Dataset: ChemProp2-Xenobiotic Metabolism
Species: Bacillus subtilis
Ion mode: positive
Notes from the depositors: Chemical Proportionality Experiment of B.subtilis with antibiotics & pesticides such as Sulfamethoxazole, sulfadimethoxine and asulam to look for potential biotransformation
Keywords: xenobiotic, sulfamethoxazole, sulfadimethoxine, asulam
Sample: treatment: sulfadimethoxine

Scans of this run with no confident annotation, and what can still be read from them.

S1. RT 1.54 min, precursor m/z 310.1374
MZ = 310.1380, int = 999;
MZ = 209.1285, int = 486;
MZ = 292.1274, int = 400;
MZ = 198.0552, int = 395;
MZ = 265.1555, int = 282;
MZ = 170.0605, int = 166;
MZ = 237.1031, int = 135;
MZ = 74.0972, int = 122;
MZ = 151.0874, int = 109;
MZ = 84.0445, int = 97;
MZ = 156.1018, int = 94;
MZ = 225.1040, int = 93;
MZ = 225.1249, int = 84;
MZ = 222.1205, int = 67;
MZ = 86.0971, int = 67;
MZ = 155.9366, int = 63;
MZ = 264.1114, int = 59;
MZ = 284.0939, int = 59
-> Ion C12H21N3NaO5+, likely [M+Na]+ of C12H21N3O5; structure open. This scan alone may not settle the call. Confidence 0.82.
Assigned peaks: 310.1380 precursor; 292.1274 C12H19N3NaO4+ (loss of H2O); 209.1285 C11H17N2O2+; 170.0605 C11H8NO+; 156.1018 C8H14NO2+; 151.0874 C8H11N2O+; 86.0971 C5H12N+; 84.0445 C4H6NO+; 74.0972 C4H12N+

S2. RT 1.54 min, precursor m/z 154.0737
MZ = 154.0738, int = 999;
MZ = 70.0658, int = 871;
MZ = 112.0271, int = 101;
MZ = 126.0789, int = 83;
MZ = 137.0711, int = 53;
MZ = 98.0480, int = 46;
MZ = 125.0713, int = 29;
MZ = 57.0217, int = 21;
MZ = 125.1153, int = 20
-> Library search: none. No formula scored well. Mass differences fit C3H6 to 112.0271. Fragments with one fitting formula: 137.0711 C7H9N2O+.

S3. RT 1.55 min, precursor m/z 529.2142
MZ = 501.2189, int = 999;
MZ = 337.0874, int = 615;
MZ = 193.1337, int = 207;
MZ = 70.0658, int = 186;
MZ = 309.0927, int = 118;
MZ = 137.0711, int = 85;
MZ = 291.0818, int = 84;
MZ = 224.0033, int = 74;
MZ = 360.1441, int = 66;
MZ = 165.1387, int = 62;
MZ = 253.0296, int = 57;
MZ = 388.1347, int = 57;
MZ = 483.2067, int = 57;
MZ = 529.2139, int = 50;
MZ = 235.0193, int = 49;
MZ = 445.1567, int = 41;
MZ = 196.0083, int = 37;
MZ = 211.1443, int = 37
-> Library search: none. No formula scored well. Mass differences fit CO to 501.2189. Fragments with one fitting formula: 165.1387 C10H17N2+, 137.0711 C7H9N2O+.

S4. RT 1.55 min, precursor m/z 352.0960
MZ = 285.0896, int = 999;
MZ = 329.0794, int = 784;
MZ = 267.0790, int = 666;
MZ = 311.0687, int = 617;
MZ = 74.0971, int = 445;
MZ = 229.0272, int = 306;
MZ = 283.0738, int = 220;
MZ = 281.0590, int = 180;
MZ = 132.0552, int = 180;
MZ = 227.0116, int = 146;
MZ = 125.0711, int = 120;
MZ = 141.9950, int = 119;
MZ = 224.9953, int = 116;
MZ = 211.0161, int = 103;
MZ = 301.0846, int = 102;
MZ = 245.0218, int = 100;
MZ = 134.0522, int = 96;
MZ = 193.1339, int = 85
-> Reads as iron adduct ion (FeC14H22N3O4+). Confidence 0.89.

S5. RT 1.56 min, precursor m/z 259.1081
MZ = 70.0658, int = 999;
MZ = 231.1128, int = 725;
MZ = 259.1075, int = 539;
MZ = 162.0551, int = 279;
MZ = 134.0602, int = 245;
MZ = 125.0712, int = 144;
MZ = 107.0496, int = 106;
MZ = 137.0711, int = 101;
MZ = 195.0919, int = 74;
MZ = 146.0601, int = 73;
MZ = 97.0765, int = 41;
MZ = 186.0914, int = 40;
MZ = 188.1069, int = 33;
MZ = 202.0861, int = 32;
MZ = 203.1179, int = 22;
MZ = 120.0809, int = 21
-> Ion C14H15N2O3+, likely [M+H]+ of C14H14N2O3; structure open. Confidence 0.78.
Assigned peaks: 259.1075 precursor; 231.1128 C13H15N2O2+ (loss of CO); 195.0919 C13H11N2+ (loss of CH2O2 + H2O); 186.0914 C12H12NO+ (loss of C2H3NO2); 162.0551 C9H8NO2+ (loss of C5H7NO); 146.0601 C9H8NO+; 137.0711 C7H9N2O+; 134.0602 C8H8NO+; 125.0712 C6H9N2O+; 107.0496 C7H7O+; 97.0765 C5H9N2+; 70.0658 C4H8N+
Ranked candidates for C14H14N2O3 [M+H]+: O=C1NC(=Cc2ccc(O)cc2)C(=O)N2CCCC12 (in silico): 13%; O=C1C(=Cc2ccccc2)NC(=O)C2(O)CCCN12: 3%; not listed: 84%

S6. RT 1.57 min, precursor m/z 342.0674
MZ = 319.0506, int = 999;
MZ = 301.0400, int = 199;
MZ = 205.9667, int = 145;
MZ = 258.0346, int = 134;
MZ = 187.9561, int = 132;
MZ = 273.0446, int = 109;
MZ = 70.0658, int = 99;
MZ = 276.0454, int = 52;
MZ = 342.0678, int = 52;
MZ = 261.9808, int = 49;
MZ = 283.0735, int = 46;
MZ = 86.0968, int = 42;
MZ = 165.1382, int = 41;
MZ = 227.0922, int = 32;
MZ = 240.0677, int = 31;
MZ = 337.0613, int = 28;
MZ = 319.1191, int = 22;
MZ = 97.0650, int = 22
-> Likely metal adduct ion. Confidence 0.69.

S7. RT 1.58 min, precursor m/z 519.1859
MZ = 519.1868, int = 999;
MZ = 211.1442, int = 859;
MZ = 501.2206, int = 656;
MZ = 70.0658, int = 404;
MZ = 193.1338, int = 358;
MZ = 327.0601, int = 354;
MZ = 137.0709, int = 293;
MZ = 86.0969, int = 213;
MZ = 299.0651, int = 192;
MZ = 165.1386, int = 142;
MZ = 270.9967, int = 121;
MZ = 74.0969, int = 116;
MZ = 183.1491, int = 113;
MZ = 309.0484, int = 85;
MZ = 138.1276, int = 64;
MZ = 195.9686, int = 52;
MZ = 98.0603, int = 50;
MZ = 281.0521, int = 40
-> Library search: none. No formula scored well. Fragments with one fitting formula: 165.1386 C10H17N2+, 138.1276 C9H16N+, 137.0709 C7H9N2O+, 98.0603 C5H8NO+, 86.0969 C5H12N+, 74.0969 C4H12N+. Possible markers: 86.0969 (leucine or isoleucine immonium).

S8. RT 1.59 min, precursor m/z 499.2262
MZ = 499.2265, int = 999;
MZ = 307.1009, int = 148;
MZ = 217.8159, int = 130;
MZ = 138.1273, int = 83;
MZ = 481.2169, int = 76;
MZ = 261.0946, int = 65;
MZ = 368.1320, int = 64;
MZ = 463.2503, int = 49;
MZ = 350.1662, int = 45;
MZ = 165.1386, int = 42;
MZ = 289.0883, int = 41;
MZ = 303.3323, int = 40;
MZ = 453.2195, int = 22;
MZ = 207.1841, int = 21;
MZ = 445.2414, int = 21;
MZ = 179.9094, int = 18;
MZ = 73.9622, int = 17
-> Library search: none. No formula scored well. Mass differences fit H2O to 481.2169, HCl to 463.2503. Fragments with one fitting formula: 165.1386 C10H17N2+.

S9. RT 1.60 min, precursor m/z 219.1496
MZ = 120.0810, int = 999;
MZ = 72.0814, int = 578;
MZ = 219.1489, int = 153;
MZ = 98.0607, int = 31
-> [M+H]+ of C13H18N2O, probably 2-amino-3-phenyl-1-pyrrolidin-1-ylpropan-1-one, NC(Cc1ccccc1)C(=O)N1CCCC1. Class: Carboxylic acids and derivatives. Confidence 0.73.
Assigned peaks: 219.1489 precursor; 120.0810 C8H10N+ phenylalanine immonium; 72.0814 C4H10N+ (*N1CCCC1)
Ranked candidates for C13H18N2O [M+H]+: 2-amino-3-phenyl-1-pyrrolidin-1-ylpropan-1-one, NC(Cc1ccccc1)C(=O)N1CCCC1: 73%; not listed: 27%

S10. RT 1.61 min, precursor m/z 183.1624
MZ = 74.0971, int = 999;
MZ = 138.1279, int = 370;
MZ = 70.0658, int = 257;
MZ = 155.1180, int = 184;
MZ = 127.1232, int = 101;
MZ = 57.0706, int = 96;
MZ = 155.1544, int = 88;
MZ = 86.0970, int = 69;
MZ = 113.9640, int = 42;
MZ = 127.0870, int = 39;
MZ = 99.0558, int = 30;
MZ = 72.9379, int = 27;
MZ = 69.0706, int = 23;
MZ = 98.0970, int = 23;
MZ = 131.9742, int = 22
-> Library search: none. No formula scored well. Fragments with one fitting formula: 155.1544 C9H19N2+, 138.1279 C9H16N+, 127.1232 C7H15N2+, 86.0970 C5H12N+.

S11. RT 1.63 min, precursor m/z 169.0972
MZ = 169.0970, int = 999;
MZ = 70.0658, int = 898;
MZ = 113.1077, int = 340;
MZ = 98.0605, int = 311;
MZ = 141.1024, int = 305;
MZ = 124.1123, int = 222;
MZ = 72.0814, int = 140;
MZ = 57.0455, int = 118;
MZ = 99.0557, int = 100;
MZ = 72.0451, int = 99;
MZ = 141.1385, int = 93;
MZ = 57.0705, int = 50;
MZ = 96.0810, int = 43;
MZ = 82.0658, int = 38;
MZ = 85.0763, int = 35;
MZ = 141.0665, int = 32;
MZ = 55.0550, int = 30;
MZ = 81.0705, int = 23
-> Tentatively Cyclo(-Ala-Pro), CC1N=C(O)C2CCCN2C1=O (C8H12N2O2, [M+H]+). Confidence 0.64.
Assigned peaks: 169.0970 precursor; 141.1024 C7H13N2O+ (loss of CO); 113.1077 C6H13N2+ (loss of C2O2); 99.0557 C4H7N2O+ (loss of C4H6O); 98.0605 C5H8NO+ (loss of C3H5NO); 96.0810 C6H10N+ (loss of C2H3NO2); 82.0658 C5H8N+ (loss of C3H5NO2); 72.0814 C4H10N+ (loss of C4H3NO2); 72.0451 C3H6NO+ (loss of C5H7NO); 70.0658 C4H8N+ (loss of C4H5NO2); 57.0705 C4H9+; 57.0455 C2H5N2+
Ranked candidates for C8H12N2O2 [M+H]+: Cyclo(-Ala-Pro), CC1N=C(O)C2CCCN2C1=O: 64%; 3-methyl-6-propan-2-ylidenepiperazine-2,5-dione, CC(C)=C1NC(=O)C(C)NC1=O: 3%; not listed: 33%

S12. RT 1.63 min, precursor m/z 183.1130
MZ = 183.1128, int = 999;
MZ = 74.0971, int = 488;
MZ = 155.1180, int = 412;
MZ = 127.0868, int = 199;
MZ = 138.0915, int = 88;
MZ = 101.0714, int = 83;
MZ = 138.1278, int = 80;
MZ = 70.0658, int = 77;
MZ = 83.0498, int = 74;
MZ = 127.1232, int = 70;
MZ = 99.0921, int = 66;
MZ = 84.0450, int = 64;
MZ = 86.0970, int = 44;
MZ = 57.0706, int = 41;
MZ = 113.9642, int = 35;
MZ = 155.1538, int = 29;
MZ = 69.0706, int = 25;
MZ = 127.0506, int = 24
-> Ion formula probably C9H15N2O2+. Possibly formed in the source. Confidence 0.59.
Assigned peaks: 183.1128 precursor; 155.1180 C8H15N2O+ (loss of CO); 138.0915 C8H12NO+ (loss of CH3NO); 127.1232 C7H15N2+ (loss of C2O2); 127.0868 C6H11N2O+ (loss of C3H4O); 127.0506 C5H7N2O2+ (loss of C4H8); 101.0714 C4H9N2O+ (loss of C5H6O); 99.0921 C5H11N2+ (loss of C4H4O2); 86.0970 C5H12N+ (loss of C4H3NO2); 84.0450 C4H6NO+ (loss of C5H9NO); 83.0498 C5H7O+; 74.0971 C4H12N+; 70.0658 C4H8N+; 69.0706 C5H9+; 57.0706 C4H9+

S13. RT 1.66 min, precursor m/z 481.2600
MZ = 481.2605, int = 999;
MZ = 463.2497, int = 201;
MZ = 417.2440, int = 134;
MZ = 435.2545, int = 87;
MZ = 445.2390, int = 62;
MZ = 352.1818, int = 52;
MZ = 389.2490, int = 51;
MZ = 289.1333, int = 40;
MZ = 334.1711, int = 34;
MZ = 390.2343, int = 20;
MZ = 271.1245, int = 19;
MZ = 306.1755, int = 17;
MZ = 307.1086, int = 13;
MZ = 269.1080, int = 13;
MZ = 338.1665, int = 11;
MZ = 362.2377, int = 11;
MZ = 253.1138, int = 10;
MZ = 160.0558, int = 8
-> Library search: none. No formula scored well. Mass differences fit H2O to 463.2497, 2 H2O to 445.2390, CH2O2 to 435.2545, CH2O2 + H2O to 417.2440.

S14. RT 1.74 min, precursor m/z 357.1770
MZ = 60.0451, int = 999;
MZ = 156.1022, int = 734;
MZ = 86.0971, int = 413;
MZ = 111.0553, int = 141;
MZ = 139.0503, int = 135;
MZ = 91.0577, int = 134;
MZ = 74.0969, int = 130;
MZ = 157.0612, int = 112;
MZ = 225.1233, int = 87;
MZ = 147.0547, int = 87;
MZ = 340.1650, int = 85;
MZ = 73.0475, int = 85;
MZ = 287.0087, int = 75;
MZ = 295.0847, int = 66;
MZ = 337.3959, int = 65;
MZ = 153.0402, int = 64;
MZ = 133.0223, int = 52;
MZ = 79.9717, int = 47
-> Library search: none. No formula scored well. Fragments with one fitting formula: 157.0612 C6H9N2O3+, 156.1022 C8H14NO2+, 139.0503 C6H7N2O2+, 111.0553 C5H7N2O+, 74.0969 C4H12N+.

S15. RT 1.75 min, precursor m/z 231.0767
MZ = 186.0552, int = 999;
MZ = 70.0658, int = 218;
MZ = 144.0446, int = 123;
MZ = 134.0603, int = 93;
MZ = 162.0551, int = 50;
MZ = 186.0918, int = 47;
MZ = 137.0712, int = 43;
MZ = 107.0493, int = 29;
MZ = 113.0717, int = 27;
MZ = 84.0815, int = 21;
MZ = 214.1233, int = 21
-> Ion C12H11N2O3+, likely [M+H]+ of C12H10N2O3; structure open. Confidence 0.72.
Assigned peaks: 186.0552 C11H8NO2+ (loss of CH3NO); 162.0551 C9H8NO2+ (loss of C3H3NO); 144.0446 C9H6NO+ (loss of C3H5NO2); 134.0603 C8H8NO+ (loss of C4H3NO2)

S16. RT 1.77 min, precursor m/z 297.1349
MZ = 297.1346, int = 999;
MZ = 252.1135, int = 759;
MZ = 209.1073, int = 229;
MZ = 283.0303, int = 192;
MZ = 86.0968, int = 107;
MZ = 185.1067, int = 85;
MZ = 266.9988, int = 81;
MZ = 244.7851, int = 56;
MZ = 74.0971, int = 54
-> Ion formula probably C16H17N4O2+. Confidence 0.67.
Assigned peaks: 297.1346 precursor; 252.1135 C15H14N3O+ (loss of CH3NO); 209.1073 C14H13N2+ (loss of C2H4N2O2)

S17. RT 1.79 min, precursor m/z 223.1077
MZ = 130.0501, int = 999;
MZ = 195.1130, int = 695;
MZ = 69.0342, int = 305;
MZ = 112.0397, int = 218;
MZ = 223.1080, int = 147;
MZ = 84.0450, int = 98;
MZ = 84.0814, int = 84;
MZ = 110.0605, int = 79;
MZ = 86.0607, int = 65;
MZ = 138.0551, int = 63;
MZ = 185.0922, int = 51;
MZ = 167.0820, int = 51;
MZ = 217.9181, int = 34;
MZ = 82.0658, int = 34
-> Ion formula probably C11H15N2O3+. Confidence 0.72.
Assigned peaks: 223.1080 precursor; 195.1130 C10H15N2O2+ (loss of CO); 185.0922 C8H13N2O3+ (loss of C3H2); 167.0820 C8H11N2O2+ (loss of C3H4O); 138.0551 C7H8NO2+ (loss of C4H7NO); 130.0501 C5H8NO3+ (loss of C6H7N); 112.0397 C5H6NO2+; 110.0605 C6H8NO+; 86.0607 C4H8NO+; 84.0814 C5H10N+; 84.0450 C4H6NO+; 69.0342 C4H5O+

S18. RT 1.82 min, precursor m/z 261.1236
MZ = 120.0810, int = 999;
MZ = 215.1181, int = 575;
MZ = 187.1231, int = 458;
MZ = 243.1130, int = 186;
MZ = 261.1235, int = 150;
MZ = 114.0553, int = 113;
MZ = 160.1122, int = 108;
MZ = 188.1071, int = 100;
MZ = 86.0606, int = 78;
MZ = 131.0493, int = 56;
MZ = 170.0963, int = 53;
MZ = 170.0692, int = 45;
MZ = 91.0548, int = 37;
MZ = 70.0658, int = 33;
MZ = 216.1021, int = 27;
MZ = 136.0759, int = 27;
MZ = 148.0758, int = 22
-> Likely cyclo(-L-Phe-D-6-Hyp), O=C1C(Cc2ccccc2)N=C(O)C2(O)CCCN12 or a close isomer (C14H16N2O3, [M+H]+). Class: Carboxylic acids and derivatives. Confidence 0.73.
Assigned peaks: 261.1235 precursor; 243.1130 C14H15N2O2+ (loss of H2O); 215.1181 C13H15N2O+ (loss of CH2O2); 188.1071 C12H14NO+ (loss of C2H3NO2); 187.1231 C12H15N2+ (loss of C2H2O3); 170.0963 C12H12N+ (loss of C2H5NO3); 160.1122 C11H14N+; 131.0493 C9H7O+; 120.0810 C8H10N+; 114.0553 C5H8NO2+; 86.0606 C4H8NO+
Ranked candidates for C14H16N2O3 [M+H]+: cyclo(Phe-4-Hyp), O=C1C(Cc2ccccc2)N=C(O)C2CC(O)CN12: 30%; cyclo(-L-Phe-D-6-Hyp), O=C1C(Cc2ccccc2)N=C(O)C2(O)CCCN12: 22%; O=C1NC(Cc2ccccc2)C(=O)N2CCC(O)C12: 8%; 3S-hydroxylcyclo(S-Pro-S-Phe), O=C1NC(Cc2ccccc2)C(=O)N2C(O)CCC12: 6%; not listed: 34%

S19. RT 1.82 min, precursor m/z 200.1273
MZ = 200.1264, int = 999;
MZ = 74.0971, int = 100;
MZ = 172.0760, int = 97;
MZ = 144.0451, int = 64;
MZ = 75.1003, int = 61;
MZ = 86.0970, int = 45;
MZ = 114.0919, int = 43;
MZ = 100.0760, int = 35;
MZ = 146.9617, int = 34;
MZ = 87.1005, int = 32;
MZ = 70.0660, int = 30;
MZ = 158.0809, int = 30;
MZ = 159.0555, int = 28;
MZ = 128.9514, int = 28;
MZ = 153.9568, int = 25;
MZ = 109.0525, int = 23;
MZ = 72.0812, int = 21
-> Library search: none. No formula scored well. Mass differences fit C3H6 to 158.0809. Fragments with one fitting formula: 114.0919 C6H12NO+, 100.0760 C5H10NO+, 86.0970 C5H12N+, 72.0812 C4H10N+. Possible markers: 86.0970 (leucine or isoleucine immonium).

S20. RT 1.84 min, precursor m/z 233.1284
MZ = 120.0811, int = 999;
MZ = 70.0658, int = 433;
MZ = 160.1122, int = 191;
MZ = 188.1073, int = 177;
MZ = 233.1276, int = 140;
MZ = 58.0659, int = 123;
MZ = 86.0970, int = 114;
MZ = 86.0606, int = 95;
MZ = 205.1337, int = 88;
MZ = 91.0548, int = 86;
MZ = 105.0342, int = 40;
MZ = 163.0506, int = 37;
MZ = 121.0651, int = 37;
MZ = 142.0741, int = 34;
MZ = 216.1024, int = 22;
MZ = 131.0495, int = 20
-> Ion C13H17N2O2+, likely [M+H]+ of C13H16N2O2; structure open. Class: Carboxylic acids and derivatives. Confidence 0.86.
Assigned peaks: 233.1276 precursor; 205.1337 C12H17N2O+ (loss of CO); 188.1073 C12H14NO+ (loss of CH3NO); 160.1122 C11H14N+ (loss of C2H3NO2); 120.0811 C8H10N+; 105.0342 C7H5O+; 91.0548 C7H7+; 86.0970 C5H12N+; 86.0606 C4H8NO+; 70.0658 C4H8N+; 58.0659 C3H8N+
Ranked candidates for C13H16N2O2 [M+H]+: 3-benzyl-6-ethylpiperazine-2,5-dione, CCC1NC(=O)C(Cc2ccccc2)NC1=O: 30%; 6-benzyl-3,3-dimethylpiperazine-2,5-dione, CC1(C)NC(=O)C(Cc2ccccc2)NC1=O: 6%; 6-ethyl-3-methyl-3-phenylpiperazine-2,5-dione, CCC1NC(=O)C(C)(c2ccccc2)NC1=O: 3%; not listed: 61%

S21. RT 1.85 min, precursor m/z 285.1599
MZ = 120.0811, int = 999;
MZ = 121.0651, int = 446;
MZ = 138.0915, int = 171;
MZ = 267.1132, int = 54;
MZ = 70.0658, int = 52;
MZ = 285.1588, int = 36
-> Tentatively 2-amino-N-[2-(4-hydroxyphenyl)ethyl]-3-phenylpropanamide, NC(Cc1ccccc1)C(=O)NCCc1ccc(O)cc1 (C17H20N2O2, [M+H]+). Class: Carboxylic acids and derivatives. Confidence 0.63.
Assigned peaks: 285.1588 precursor; 138.0915 C8H12NO+; 121.0651 C8H9O+; 120.0811 C8H10N+; 70.0658 C4H8N+
Ranked candidates for C17H20N2O2 [M+H]+: 2-amino-N-[2-(4-hydroxyphenyl)ethyl]-3-phenylpropanamide, NC(Cc1ccccc1)C(=O)NCCc1ccc(O)cc1: 63%; not listed: 37%

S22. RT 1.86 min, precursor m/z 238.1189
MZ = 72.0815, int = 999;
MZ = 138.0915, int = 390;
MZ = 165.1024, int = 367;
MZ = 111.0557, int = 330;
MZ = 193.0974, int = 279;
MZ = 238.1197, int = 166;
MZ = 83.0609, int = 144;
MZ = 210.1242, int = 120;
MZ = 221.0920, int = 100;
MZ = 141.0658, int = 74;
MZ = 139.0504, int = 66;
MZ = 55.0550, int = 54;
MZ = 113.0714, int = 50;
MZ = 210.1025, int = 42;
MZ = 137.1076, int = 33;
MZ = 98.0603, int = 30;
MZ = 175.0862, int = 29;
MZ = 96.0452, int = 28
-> Ion C11H16N3O3+, likely [M+H]+ of C11H15N3O3; structure open. Confidence 0.76.
Assigned peaks: 238.1197 precursor; 221.0920 C11H13N2O3+ (loss of NH3); 210.1242 C10H16N3O2+ (loss of CO); 193.0974 C10H13N2O2+ (loss of CH3NO); 165.1024 C9H13N2O+ (loss of C2H3NO2); 141.0658 C6H9N2O2+ (loss of C5H7NO); 139.0504 C6H7N2O2+ (loss of C5H9NO); 138.0915 C8H12NO+; 113.0714 C5H9N2O+; 111.0557 C5H7N2O+; 83.0609 C4H7N2+; 72.0815 C4H10N+; 55.0550 C4H7+

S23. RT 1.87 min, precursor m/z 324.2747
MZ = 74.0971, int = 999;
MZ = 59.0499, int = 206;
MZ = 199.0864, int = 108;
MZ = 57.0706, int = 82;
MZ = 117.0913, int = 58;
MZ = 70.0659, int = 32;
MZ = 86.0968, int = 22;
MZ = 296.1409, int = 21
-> Ion formula probably C16H38NO5+. Confidence 0.66.
Assigned peaks: 117.0913 C6H13O2+; 59.0499 C3H7O+; 57.0706 C4H9+

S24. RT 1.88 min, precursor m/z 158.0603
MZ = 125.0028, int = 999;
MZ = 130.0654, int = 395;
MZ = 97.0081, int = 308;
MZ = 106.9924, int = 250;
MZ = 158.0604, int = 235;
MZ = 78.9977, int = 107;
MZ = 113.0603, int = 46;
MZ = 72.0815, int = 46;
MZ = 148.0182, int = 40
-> Composition C10H8NO+; not identified further.

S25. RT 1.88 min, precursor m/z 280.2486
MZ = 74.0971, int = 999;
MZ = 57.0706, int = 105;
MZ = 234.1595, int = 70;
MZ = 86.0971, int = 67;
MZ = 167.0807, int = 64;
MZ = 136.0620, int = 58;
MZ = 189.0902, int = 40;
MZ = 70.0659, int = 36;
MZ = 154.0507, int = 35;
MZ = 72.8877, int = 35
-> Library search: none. No formula scored well.
